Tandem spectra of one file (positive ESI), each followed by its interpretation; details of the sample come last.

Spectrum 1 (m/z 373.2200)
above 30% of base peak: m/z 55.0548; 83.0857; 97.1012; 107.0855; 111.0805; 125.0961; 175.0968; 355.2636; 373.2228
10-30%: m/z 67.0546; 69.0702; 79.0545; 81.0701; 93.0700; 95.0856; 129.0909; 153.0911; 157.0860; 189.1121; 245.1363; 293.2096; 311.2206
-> Tentative composition C19H33O7+. (p = 0.88). tR 2.8 min.
Peak formulas, by exact mass: 373.2228 precursor; 311.2206 C18H31O4+ loss of CH2O3; 293.2096 C18H29O3+ loss of CH4O4; 189.1121 C9H17O4+ loss of C10H16O3; 175.0968 C8H15O4+ loss of C11H18O3; 157.0860 C8H13O3+; 153.0911 C9H13O2+; 129.0909 C7H13O2+; 125.0961 C8H13O+; 111.0805 C7H11O+; 107.0855 C8H11+; 97.1012 C7H13+; 95.0856 C7H11+; 93.0700 C7H9+; 83.0857 C6H11+; 81.0701 C6H9+; 79.0545 C6H7+; 69.0702 C5H9+; 67.0546 C5H7+; 55.0548 C4H7+

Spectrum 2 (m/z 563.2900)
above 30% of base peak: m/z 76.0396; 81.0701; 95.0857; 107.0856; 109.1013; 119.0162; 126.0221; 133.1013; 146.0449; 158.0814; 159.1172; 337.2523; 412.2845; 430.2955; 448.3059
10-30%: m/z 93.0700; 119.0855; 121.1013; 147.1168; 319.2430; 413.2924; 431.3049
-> Fragments with one fitting formula: 159.1172 C12H15+, 147.1168 C11H15+, 133.1013 C10H13+, 121.1013 C9H13+, 119.0855 C9H11+, 109.1013 C8H13+, 107.0856 C8H11+, 95.0857 C7H11+, 93.0700 C7H9+, 81.0701 C6H9+, 76.0396 C2H6NO2+. tR 2.7 min.

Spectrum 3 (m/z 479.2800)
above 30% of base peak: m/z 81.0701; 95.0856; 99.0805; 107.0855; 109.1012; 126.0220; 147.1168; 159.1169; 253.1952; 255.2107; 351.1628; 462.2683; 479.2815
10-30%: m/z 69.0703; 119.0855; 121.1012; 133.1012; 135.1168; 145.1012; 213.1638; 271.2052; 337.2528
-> Tentative composition C27H43O5S+. (p = 0.56). tR 2.8 min.
Peak formulas, by exact mass: 479.2815 precursor; 351.1628 C19H27O4S+ loss of C8H16O; 337.2528 C24H33O+ loss of C3H10O4S; 271.2052 C19H27O+; 255.2107 C19H27+; 253.1952 C19H25+; 213.1638 C16H21+; 159.1169 C12H15+; 147.1168 C11H15+; 145.1012 C11H13+; 135.1168 C10H15+; 133.1012 C10H13+; 121.1012 C9H13+; 119.0855 C9H11+; 109.1012 C8H13+; 107.0855 C8H11+; 99.0805 C6H11O+; 95.0856 C7H11+; 81.0701 C6H9+; 69.0703 C5H9+

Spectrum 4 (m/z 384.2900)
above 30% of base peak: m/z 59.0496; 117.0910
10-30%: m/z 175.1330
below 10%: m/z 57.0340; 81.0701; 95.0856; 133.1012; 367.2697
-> Fragments with one fitting formula: 59.0496 C3H7O+, 57.0340 C3H5O+. Candidate ion formulas, none certain: C25H38NO2+ (score 0.44, explains 81%). tR 2.7 min.

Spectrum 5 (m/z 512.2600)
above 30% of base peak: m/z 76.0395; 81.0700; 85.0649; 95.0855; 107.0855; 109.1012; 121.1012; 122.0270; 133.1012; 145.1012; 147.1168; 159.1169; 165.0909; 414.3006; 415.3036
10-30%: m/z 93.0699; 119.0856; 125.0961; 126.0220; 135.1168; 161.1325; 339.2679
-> Fragments with one fitting formula: 161.1325 C12H17+, 159.1169 C12H15+, 147.1168 C11H15+, 145.1012 C11H13+, 135.1168 C10H15+, 133.1012 C10H13+, 121.1012 C9H13+, 119.0856 C9H11+, 109.1012 C8H13+, 107.0855 C8H11+, 95.0855 C7H11+, 93.0699 C7H9+, 81.0700 C6H9+, 76.0395 C2H6NO2+. tR 2.8 min.

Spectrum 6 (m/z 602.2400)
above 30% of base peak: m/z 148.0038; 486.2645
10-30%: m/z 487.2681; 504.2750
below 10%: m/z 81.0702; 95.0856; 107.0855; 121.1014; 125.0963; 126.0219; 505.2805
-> Likely taurodeoxycholic acid 3-sulfate, CC(CCC(=O)NCCS(=O)(=O)O)C1CCC2C3CCC4CC(OS(=O)(=O)O)CCC4(C)C3CC(O)C12C or a close isomer (C26H45NO9S2, [M+Na]+). (p = 0.89). tR 2.7 min.
Peak formulas, by exact mass: 504.2750 C26H43NNaO5S+ loss of H2O4S; 126.0219 C2H8NO3S+; 125.0963 C8H13O+; 121.1014 C9H13+; 107.0855 C8H11+; 95.0856 C7H11+; 81.0702 C6H9+
Possible structures for C26H45NO9S2 [M+Na]+ (probability): taurodeoxycholic acid 3-sulfate, CC(CCC(=O)NCCS(=O)(=O)O)C1CCC2C3CCC4CC(OS(=O)(=O)O)CCC4(C)C3CC(O)C12C, p=32%; Taurochenodeoxycholic acid 3-sulfate, CC(CCC(=O)NCCS(=O)(=O)O)C1CCC2C3C(O)CC4CC(OS(=O)(=O)O)CCC4(C)C3CCC12C, p=8%; Taurochenodeoxycholic acid 7-sulfate, CC(CCC(=O)NCCS(=O)(=O)O)C1CCC2C3C(OS(=O)(=O)O)CC4CC(O)CCC4(C)C3CCC12C, p=5%; other, p=55%

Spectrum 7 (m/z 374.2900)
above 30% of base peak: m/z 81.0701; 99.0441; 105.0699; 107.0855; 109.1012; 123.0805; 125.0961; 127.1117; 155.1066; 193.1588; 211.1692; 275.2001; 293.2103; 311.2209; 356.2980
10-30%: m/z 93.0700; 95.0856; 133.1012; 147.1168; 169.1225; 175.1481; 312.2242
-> Ion C20H40NO5+, likely [M+NH4]+ of C20H36O5; structure open. This scan alone may not settle the call. (p = 0.83). tR 2.7 min.
Peak formulas, by exact mass: 311.2209 C18H31O4+ loss of C2H9NO; 293.2103 C18H29O3+ loss of C2H11NO2; 275.2001 C18H27O2+ loss of C2H13NO3; 211.1692 C13H23O2+ loss of C7H17NO3; 193.1588 C13H21O+ loss of C7H19NO4; 175.1481 C13H19+ loss of C7H21NO5; 169.1225 C10H17O2+; 155.1066 C9H15O2+; 147.1168 C11H15+; 133.1012 C10H13+; 127.1117 C8H15O+; 125.0961 C8H13O+; 123.0805 C8H11O+; 109.1012 C8H13+; 107.0855 C8H11+; 105.0699 C8H9+; 99.0441 C5H7O2+; 95.0856 C7H11+; 93.0700 C7H9+; 81.0701 C6H9+

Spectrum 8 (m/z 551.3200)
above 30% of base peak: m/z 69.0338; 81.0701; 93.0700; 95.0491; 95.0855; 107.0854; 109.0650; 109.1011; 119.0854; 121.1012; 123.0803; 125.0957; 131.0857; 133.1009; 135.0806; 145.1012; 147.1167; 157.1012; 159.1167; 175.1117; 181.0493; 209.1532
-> Tentative composition C30H47O9+. (p = 0.61). tR 2.7 min.
Peak formulas, by exact mass: 209.1532 C13H21O2+; 181.0493 C9H9O4+; 175.1117 C12H15O+; 159.1167 C12H15+; 157.1012 C12H13+; 147.1167 C11H15+; 145.1012 C11H13+; 135.0806 C9H11O+; 133.1009 C10H13+; 131.0857 C10H11+; 125.0957 C8H13O+; 123.0803 C8H11O+; 121.1012 C9H13+; 119.0854 C9H11+; 109.1011 C8H13+; 109.0650 C7H9O+; 107.0854 C8H11+; 95.0855 C7H11+; 95.0491 C6H7O+; 93.0700 C7H9+; 81.0701 C6H9+; 69.0338 C4H5O+

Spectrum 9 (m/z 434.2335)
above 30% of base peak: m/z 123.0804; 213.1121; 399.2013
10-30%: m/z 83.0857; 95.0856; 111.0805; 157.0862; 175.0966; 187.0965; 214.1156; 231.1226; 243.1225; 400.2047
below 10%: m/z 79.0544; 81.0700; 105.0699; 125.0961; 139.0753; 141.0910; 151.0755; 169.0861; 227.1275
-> Tentative composition C24H36NO4S+. This scan alone may not settle the call. (p = 0.54). tR 2.8 min.
Peak formulas, by exact mass: 399.2013 C24H31O3S+ loss of H2O + NH3; 227.1275 C12H19O4+; 213.1121 C11H17O4+; 187.0965 C9H15O4+; 175.0966 C8H15O4+; 169.0861 C9H13O3+; 157.0862 C8H13O3+; 151.0755 C9H11O2+; 141.0910 C8H13O2+; 139.0753 C8H11O2+; 125.0961 C8H13O+; 123.0804 C8H11O+; 111.0805 C7H11O+; 105.0699 C8H9+; 95.0856 C7H11+; 83.0857 C6H11+; 81.0700 C6H9+; 79.0544 C6H7+

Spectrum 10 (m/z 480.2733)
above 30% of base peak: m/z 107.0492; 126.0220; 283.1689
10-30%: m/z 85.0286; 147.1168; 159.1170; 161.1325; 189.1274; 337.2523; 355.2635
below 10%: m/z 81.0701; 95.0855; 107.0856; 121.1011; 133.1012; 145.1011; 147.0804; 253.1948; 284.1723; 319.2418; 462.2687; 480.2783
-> Fragments with one fitting formula: 161.1325 C12H17+, 159.1170 C12H15+, 147.1168 C11H15+, 145.1011 C11H13+, 133.1012 C10H13+, 121.1011 C9H13+, 107.0856 C8H11+, 95.0855 C7H11+, 85.0286 C4H5O2+, 81.0701 C6H9+. Candidate ion formulas, none certain: C22H43NO8P+ (score 0.22, explains 96%). tR 2.7 min.

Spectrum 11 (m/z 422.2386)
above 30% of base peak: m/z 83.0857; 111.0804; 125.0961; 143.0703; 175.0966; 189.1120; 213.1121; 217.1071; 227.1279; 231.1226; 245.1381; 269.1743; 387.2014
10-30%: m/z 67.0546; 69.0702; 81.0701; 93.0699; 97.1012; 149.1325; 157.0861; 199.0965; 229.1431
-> Tentative composition C19H36NO9+. tR 2.8 min.
Peak formulas, by exact mass: 387.2014 C19H31O8+ loss of H2O + NH3; 269.1743 C15H25O4+ loss of C4H11NO5; 245.1381 C12H21O5+ loss of C7H15NO4; 231.1226 C11H19O5+ loss of C8H17NO4; 229.1431 C12H21O4+ loss of C7H15NO5; 227.1279 C12H19O4+ loss of C7H17NO5; 217.1071 C10H17O5+; 213.1121 C11H17O4+; 199.0965 C10H15O4+; 189.1120 C9H17O4+; 175.0966 C8H15O4+; 157.0861 C8H13O3+; 149.1325 C11H17+; 143.0703 C7H11O3+; 125.0961 C8H13O+; 111.0804 C7H11O+; 97.1012 C7H13+; 93.0699 C7H9+; 83.0857 C6H11+; 81.0701 C6H9+; 69.0702 C5H9+; 67.0546 C5H7+

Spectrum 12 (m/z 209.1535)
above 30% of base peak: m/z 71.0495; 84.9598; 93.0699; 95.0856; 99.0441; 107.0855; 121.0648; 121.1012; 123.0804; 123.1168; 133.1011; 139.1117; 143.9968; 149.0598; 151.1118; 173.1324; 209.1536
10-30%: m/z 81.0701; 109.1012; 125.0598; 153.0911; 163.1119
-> Ion C13H21O2+, likely [M+H]+ of C13H20O2; structure open. (p = 0.88). tR 2.8 min.
Peak formulas, by exact mass: 209.1536 precursor; 173.1324 C13H17+ loss of 2 H2O; 163.1119 C11H15O+ loss of C2H6O; 153.0911 C9H13O2+ loss of C4H8; 151.1118 C10H15O+ loss of C3H6O; 139.1117 C9H15O+ loss of C4H6O; 133.1011 C10H13+ loss of C3H8O2; 125.0598 C7H9O2+ loss of C6H12; 123.1168 C9H15+ loss of C4H6O2; 123.0804 C8H11O+ loss of C5H10O; 121.1012 C9H13+ loss of C4H8O2; 121.0648 C8H9O+ loss of C5H12O; 109.1012 C8H13+ loss of C5H8O2; 107.0855 C8H11+ loss of C5H10O2; 99.0441 C5H7O2+ loss of C8H14; 95.0856 C7H11+ loss of C6H10O2; 93.0699 C7H9+ loss of C6H12O2; 81.0701 C6H9+ loss of C7H12O2; 71.0495 C4H7O+ loss of C9H14O

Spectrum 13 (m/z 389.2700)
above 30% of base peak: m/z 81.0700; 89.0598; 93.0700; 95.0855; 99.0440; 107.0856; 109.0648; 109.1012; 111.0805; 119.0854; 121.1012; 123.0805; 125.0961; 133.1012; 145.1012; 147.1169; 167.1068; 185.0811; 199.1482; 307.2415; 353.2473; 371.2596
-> Tentative composition C24H37O4+. Class: Steroids and steroid derivatives. (p = 0.86). tR 2.8 min.
Peak formulas, by exact mass: 371.2596 C24H35O3+ loss of H2O; 353.2473 C24H33O2+ loss of 2 H2O; 307.2415 C23H31+ loss of CH6O4; 199.1482 C15H19+ loss of C9H18O4; 185.0811 C9H13O4+; 167.1068 C10H15O2+; 147.1169 C11H15+; 145.1012 C11H13+; 133.1012 C10H13+; 125.0961 C8H13O+; 123.0805 C8H11O+; 121.1012 C9H13+; 119.0854 C9H11+; 111.0805 C7H11O+; 109.1012 C8H13+; 109.0648 C7H9O+; 107.0856 C8H11+; 99.0440 C5H7O2+; 95.0855 C7H11+; 93.0700 C7H9+; 81.0700 C6H9+
Possible structures for C24H36O4 [M+H]+ (probability): 3,12-Diketocholanic acid, CC(CCC(=O)O)C1CCC2C3CCC4CC(=O)CCC4(C)C3CC(=O)C12C, p=25%; 3beta-Hydroxy-11-oxo-5beta-chol-8-en-24-oic Acid, CC(CCC(=O)O)C1CCC2C3=C(C(=O)CC21C)C1(C)CCC(O)CC1CC3, p=7%; 3alpha-Hydroxy-15-oxo-5beta-chol-8-en-24-oic Acid, CC(CCC(=O)O)C1CC(=O)C2C3=C(CCC21C)C1(C)CCC(O)CC1CC3, p=7%; other, p=61%

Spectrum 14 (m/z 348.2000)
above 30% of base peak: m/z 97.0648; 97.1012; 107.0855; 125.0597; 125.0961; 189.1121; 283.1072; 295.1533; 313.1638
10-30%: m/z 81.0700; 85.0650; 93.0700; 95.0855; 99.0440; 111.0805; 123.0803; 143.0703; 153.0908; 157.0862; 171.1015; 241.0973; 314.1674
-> Ion C16H30NO7+, likely [M+NH4]+ of C16H26O7; structure open. (p = 0.83). tR 2.7 min.
Peak formulas, by exact mass: 313.1638 C16H25O6+ loss of H2O + NH3; 295.1533 C16H23O5+ loss of 2 H2O + NH3; 189.1121 C9H17O4+ loss of C7H13NO3; 171.1015 C9H15O3+ loss of C7H15NO4; 157.0862 C8H13O3+ loss of C8H17NO4; 153.0908 C9H13O2+ loss of C7H17NO5; 143.0703 C7H11O3+; 125.0961 C8H13O+; 125.0597 C7H9O2+; 123.0803 C8H11O+; 111.0805 C7H11O+; 107.0855 C8H11+; 99.0440 C5H7O2+; 97.1012 C7H13+; 97.0648 C6H9O+; 95.0855 C7H11+; 93.0700 C7H9+; 85.0650 C5H9O+; 81.0700 C6H9+
Possible structures for C16H26O7 [M+NH4]+ (probability): O=C(O)CCCCCCCC(=O)OC(=O)CCCCCC(=O)O (in silico), p=11%; other, p=89%

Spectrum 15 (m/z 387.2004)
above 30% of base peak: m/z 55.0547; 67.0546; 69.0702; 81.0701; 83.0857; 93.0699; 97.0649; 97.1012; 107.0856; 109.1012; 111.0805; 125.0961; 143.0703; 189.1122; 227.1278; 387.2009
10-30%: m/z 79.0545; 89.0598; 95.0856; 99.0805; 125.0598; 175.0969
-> Ion C19H31O8+, likely [M+H]+ of C19H30O8; structure open. (p = 0.76). tR 2.8 min.
Peak formulas, by exact mass: 387.2009 precursor; 227.1278 C12H19O4+ loss of C7H12O4; 189.1122 C9H17O4+ loss of C10H14O4; 175.0969 C8H15O4+; 143.0703 C7H11O3+; 125.0961 C8H13O+; 125.0598 C7H9O2+; 111.0805 C7H11O+; 109.1012 C8H13+; 107.0856 C8H11+; 99.0805 C6H11O+; 97.1012 C7H13+; 97.0649 C6H9O+; 95.0856 C7H11+; 93.0699 C7H9+; 89.0598 C4H9O2+; 83.0857 C6H11+; 81.0701 C6H9+; 79.0545 C6H7+; 69.0702 C5H9+; 67.0546 C5H7+; 55.0547 C4H7+

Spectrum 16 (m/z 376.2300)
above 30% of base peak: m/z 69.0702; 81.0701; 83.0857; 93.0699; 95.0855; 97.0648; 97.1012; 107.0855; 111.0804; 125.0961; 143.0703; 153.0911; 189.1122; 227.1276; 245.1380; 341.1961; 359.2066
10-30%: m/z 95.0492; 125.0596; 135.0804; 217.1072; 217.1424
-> Candidate ion formulas, none certain: C16H35NNaO7+ (score 0.82, explains 95%). If right, neutral C16H35NO7, [M+Na]+. Under C16H35NNaO7+: assigned ions: 359.2066 C16H32NaO7+, 217.1424 C11H21O4+, 189.1122 C9H17O4+, 153.0911 C9H13O2+, 143.0703 C7H11O3+, 135.0804 C9H11O+, 125.0961 C8H13O+, 125.0596 C7H9O2+, 111.0804 C7H11O+, 107.0855 C8H11+, 97.1012 C7H13+, 97.0648 C6H9O+, 95.0855 C7H11+, 95.0492 C6H7O+, 93.0699 C7H9+, 83.0857 C6H11+, 81.0701 C6H9+, 69.0702 C5H9+. tR 2.7 min.

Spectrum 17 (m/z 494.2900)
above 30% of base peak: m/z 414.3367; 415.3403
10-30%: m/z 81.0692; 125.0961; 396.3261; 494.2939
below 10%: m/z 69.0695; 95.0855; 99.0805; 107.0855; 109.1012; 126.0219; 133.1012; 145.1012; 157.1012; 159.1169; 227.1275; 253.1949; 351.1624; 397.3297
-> Ion C27H44NO5S+, likely [M+H]+ of C27H43NO5S; structure open. This scan alone may not settle the call. (p = 0.72). tR 2.7 min.
Peak formulas, by exact mass: 494.2939 precursor; 414.3367 C27H44NO2+ loss of SO3; 396.3261 C27H42NO+ loss of H2O4S; 351.1624 C19H27O4S+ loss of C8H17NO; 253.1949 C19H25+; 227.1275 C12H19O4+; 159.1169 C12H15+; 157.1012 C12H13+; 145.1012 C11H13+; 133.1012 C10H13+; 126.0219 C2H8NO3S+; 125.0961 C8H13O+; 109.1012 C8H13+; 107.0855 C8H11+; 99.0805 C6H11O+; 95.0855 C7H11+; 81.0692 C6H9+; 69.0695 C5H9+

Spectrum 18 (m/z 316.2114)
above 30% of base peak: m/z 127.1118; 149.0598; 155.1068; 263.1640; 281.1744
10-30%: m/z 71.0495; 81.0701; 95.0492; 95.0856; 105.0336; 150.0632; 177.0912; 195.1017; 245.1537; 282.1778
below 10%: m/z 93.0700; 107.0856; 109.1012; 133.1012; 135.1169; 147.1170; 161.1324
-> Ion C16H30NO5+, likely [M+NH4]+ of C16H26O5; structure open. (p = 0.77). tR 2.8 min.
Peak formulas, by exact mass: 281.1744 C16H25O4+ loss of H2O + NH3; 263.1640 C16H23O3+ loss of 2 H2O + NH3; 245.1537 C16H21O2+ loss of H9NO3; 161.1324 C12H17+ loss of C4H13NO5; 155.1068 C9H15O2+ loss of C7H15NO3; 149.0598 C9H9O2+ loss of C7H21NO3; 147.1170 C11H15+ loss of C5H15NO5; 135.1169 C10H15+ loss of C6H15NO5; 133.1012 C10H13+ loss of C6H17NO5; 127.1118 C8H15O+ loss of C8H15NO4; 109.1012 C8H13+; 107.0856 C8H11+; 105.0336 C7H5O+; 95.0856 C7H11+; 95.0492 C6H7O+; 93.0700 C7H9+; 81.0701 C6H9+; 71.0495 C4H7O+

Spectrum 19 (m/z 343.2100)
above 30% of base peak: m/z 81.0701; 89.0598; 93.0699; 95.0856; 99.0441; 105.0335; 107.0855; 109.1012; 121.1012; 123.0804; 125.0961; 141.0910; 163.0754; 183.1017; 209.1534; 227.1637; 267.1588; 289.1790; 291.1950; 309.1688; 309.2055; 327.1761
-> Tentative composition C18H31O6+. This scan alone may not settle the call. (p = 0.74). tR 2.7 min.
Peak formulas, by exact mass: 309.1688 C17H25O5+ loss of CH6O; 289.1790 C18H25O3+ loss of 3 H2O; 267.1588 C15H23O4+ loss of C3H8O2; 227.1637 C13H23O3+ loss of C5H8O3; 209.1534 C13H21O2+ loss of C5H10O4; 183.1017 C10H15O3+ loss of C8H16O3; 163.0754 C10H11O2+ loss of C8H20O4; 141.0910 C8H13O2+; 125.0961 C8H13O+; 123.0804 C8H11O+; 121.1012 C9H13+; 109.1012 C8H13+; 107.0855 C8H11+; 105.0335 C7H5O+; 99.0441 C5H7O2+; 95.0856 C7H11+; 93.0699 C7H9+; 89.0598 C4H9O2+; 81.0701 C6H9+

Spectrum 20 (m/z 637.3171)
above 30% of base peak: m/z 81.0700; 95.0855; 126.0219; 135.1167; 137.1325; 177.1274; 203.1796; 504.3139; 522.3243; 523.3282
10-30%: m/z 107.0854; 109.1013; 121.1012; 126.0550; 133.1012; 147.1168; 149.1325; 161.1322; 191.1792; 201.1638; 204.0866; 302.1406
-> Tentative composition C29H53N2O9S2+. (p = 0.54). tR 2.7 min.
Peak formulas, by exact mass: 504.3139 C25H46NO9+ loss of C4H7NS2; 203.1796 C15H23+; 201.1638 C15H21+; 191.1792 C14H23+; 177.1274 C12H17O+; 161.1322 C12H17+; 149.1325 C11H17+; 147.1168 C11H15+; 137.1325 C10H17+; 135.1167 C10H15+; 133.1012 C10H13+; 126.0550 C6H8NO2+; 126.0219 C2H8NO3S+; 121.1012 C9H13+; 109.1013 C8H13+; 107.0854 C8H11+; 95.0855 C7H11+; 81.0700 C6H9+

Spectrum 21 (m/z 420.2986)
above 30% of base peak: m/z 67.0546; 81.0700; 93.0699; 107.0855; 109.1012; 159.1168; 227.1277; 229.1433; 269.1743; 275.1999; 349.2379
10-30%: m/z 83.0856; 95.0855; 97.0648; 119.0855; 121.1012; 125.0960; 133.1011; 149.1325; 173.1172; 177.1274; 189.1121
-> Ion C21H42NO7+, likely [M+NH4]+ of C21H38O7; structure open. This scan alone may not settle the call. (p = 0.83). tR 2.7 min.
Peak formulas, by exact mass: 349.2379 C21H33O4+ loss of H9NO3; 275.1999 C18H27O2+ loss of C3H15NO5; 229.1433 C12H21O4+ loss of C9H21NO3; 227.1277 C12H19O4+ loss of C9H23NO3; 189.1121 C9H17O4+; 177.1274 C12H17O+; 173.1172 C9H17O3+; 159.1168 C12H15+; 149.1325 C11H17+; 133.1011 C10H13+; 125.0960 C8H13O+; 121.1012 C9H13+; 119.0855 C9H11+; 109.1012 C8H13+; 107.0855 C8H11+; 97.0648 C6H9O+; 95.0855 C7H11+; 93.0699 C7H9+; 83.0856 C6H11+; 81.0700 C6H9+; 67.0546 C5H7+

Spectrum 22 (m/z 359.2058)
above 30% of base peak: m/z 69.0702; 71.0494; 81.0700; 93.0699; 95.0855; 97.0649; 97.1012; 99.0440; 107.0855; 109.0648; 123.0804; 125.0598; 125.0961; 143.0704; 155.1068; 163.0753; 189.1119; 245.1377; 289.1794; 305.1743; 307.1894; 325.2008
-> Ion C18H31O7+, likely [M+H]+ of C18H30O7; structure open. (p = 0.80). tR 2.7 min.
Peak formulas, by exact mass: 305.1743 C18H25O4+ loss of 3 H2O; 245.1377 C12H21O5+ loss of C6H10O2; 189.1119 C9H17O4+ loss of C9H14O3; 163.0753 C10H11O2+ loss of C8H20O5; 155.1068 C9H15O2+; 143.0704 C7H11O3+; 125.0961 C8H13O+; 125.0598 C7H9O2+; 123.0804 C8H11O+; 109.0648 C7H9O+; 107.0855 C8H11+; 99.0440 C5H7O2+; 97.1012 C7H13+; 97.0649 C6H9O+; 95.0855 C7H11+; 93.0699 C7H9+; 81.0700 C6H9+; 71.0494 C4H7O+; 69.0702 C5H9+

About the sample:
Organism: Homo sapiens
MS platform: Q Exactive
Material: feces
Method: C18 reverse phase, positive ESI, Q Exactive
Time: day 1
Extract: ethanol-water (9:1)
